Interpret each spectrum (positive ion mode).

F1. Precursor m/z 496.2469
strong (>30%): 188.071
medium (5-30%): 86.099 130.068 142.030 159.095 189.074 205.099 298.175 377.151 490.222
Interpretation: No formula scored well. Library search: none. Eluted at 4.4 min.

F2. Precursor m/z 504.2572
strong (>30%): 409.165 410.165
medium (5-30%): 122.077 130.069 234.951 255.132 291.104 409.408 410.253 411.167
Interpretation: No formula scored well. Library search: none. Eluted at 5.7 min.

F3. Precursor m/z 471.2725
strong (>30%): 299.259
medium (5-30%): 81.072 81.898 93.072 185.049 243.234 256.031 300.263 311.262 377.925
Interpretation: A weak lead: LPG 15:0, C21H43O9P, [M+H]+. Eluted at 6.3 min.

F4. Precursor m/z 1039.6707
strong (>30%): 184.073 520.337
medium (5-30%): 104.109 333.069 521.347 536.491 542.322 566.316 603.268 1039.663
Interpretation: Ion formula C52H101N2O14P2+; adduct and structure open. Another ion of the same compound would help confirm this. Much of the strong signal is not assigned to this ion. Eluted at 6.5 min.

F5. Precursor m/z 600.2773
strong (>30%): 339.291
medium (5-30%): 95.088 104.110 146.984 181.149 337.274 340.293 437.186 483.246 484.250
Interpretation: No formula scored well. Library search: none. Eluted at 6.5 min.

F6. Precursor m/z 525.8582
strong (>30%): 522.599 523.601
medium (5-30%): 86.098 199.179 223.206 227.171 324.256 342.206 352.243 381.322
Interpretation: No formula scored well. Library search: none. Eluted at 9.4 min.

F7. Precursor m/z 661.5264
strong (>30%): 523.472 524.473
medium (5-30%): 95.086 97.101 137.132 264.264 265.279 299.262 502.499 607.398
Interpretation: Best ion formula, uncertain: C36H74N2O6P+. Eluted at 9.5 min.

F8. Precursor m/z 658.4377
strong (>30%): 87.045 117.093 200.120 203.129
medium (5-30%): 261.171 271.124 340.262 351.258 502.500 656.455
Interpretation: Fragments with one fitting formula: 87.045 C4H7O2+. No formula scored well. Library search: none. Eluted at 9.6 min.

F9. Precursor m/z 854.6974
strong (>30%): 184.074
medium (5-30%): 186.181 394.334 [C24H44NO3+] 686.483 796.509 851.541 854.705 [C50H97NO7P+ precursor]
weak (<5%): 185.082 [C9H13O4+] 796.694 [C48H95NO5P+ (C2H2O2 lost)] 852.564
Interpretation: Best ion formula, uncertain: C50H97NO7P+. Eluted at 9.7 min.

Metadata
Source given for the study: Homo sapiens
Acquired on: maXis
Preparation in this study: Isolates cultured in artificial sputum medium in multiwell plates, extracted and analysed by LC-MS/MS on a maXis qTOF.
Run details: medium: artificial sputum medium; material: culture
Dataset: CF Strains ASM Media
